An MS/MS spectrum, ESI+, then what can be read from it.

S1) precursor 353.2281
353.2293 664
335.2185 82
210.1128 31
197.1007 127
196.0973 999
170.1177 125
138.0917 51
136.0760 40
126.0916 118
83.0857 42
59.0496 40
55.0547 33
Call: Best ion formula, uncertain: C15H33N2O7+. This ion alone may not settle the call. Retention time: 3.1 min.

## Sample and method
Organism or sample type: Homo sapiens
MS platform: Q Exactive
Study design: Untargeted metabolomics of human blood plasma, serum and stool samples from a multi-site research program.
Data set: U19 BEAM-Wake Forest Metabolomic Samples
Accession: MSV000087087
